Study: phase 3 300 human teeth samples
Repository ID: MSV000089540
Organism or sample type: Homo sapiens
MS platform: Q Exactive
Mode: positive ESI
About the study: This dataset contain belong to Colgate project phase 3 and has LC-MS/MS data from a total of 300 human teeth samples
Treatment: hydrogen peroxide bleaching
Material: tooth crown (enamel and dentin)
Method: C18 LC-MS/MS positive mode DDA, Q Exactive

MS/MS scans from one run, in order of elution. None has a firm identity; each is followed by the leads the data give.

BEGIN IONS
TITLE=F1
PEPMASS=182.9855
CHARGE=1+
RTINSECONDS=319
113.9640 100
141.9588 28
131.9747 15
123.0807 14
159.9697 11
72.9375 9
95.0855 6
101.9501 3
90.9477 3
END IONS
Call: Reads as inorganic or metal-containing ion. Estimated probability 0.80.

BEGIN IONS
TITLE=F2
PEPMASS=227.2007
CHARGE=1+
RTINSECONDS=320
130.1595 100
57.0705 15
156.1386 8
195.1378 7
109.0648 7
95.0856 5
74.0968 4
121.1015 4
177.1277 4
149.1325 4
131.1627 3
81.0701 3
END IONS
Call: C14H27O2+; most likely C14H26O2 as [M+H]+. No structure assigned. Much of the strong signal is not assigned to this ion.

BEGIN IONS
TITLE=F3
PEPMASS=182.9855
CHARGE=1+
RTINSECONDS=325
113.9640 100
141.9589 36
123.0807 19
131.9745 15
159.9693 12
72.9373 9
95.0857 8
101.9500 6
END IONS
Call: Reads as inorganic or metal-containing ion. Estimated probability 0.80.

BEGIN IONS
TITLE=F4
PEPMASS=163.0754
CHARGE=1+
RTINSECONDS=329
105.0337 100 C7H5O+ loss of C3H6O
163.0754 36 C10H11O2+ (precursor)
116.0708 12
106.0368 4
END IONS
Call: C10H11O2+; most likely C10H10O2 as [M+H]+. No structure assigned. Estimated probability 0.87.
Structure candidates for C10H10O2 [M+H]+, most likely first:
- Allyl benzoate, C=CCOC(=O)c1ccccc1 (0.25)
- Benzoylacetone, CC(=O)CC(=O)c1ccccc1 (0.09)
- 1-(7-methoxycyclohepta-1,3,4,6-tetraen-1-yl)ethanone, COC1=CC=C=CC=C1C(C)=O (0.08)
- none of these (0.58)

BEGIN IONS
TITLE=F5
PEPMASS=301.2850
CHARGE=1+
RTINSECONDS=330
128.1437 100 C8H18N+ loss of C9H19NO2
57.0704 95 C4H9+
156.1385 64 C9H18NO+ loss of C8H19NO
100.0760 13 C5H10NO+
73.0652 7 C4H9O+
172.1333 5 C9H18NO2+ loss of C8H19N
88.0393 5 C3H6NO2+
129.1474 4
157.1416 4
END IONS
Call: C17H37N2O2+; most likely C17H36N2O2 as [M+H]+. No structure assigned. Estimated probability 0.87.

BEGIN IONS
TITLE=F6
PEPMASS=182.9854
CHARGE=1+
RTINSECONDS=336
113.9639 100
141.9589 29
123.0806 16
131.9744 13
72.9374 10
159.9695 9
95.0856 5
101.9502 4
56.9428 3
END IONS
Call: Reads as inorganic or metal-containing ion. Estimated probability 0.80.

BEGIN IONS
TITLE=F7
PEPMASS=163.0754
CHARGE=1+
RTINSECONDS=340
105.0337 100 C7H5O+ loss of C3H6O
163.0758 37 C10H11O2+ (precursor)
116.0708 10
END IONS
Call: C10H11O2+; most likely C10H10O2 as [M+H]+. No structure assigned. A better scan would help confirm this. Estimated probability 0.82.
Structure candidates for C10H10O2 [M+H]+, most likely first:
- Allyl benzoate, C=CCOC(=O)c1ccccc1 (0.23)
- Benzoylacetone, CC(=O)CC(=O)c1ccccc1 (0.09)
- 1-(7-methoxycyclohepta-1,3,4,6-tetraen-1-yl)ethanone, COC1=CC=C=CC=C1C(C)=O (0.03)
- none of these (0.65)

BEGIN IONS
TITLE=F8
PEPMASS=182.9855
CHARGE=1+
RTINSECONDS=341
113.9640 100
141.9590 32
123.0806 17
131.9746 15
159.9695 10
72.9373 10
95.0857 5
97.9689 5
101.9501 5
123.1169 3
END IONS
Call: Reads as inorganic or metal-containing ion. Estimated probability 0.80.
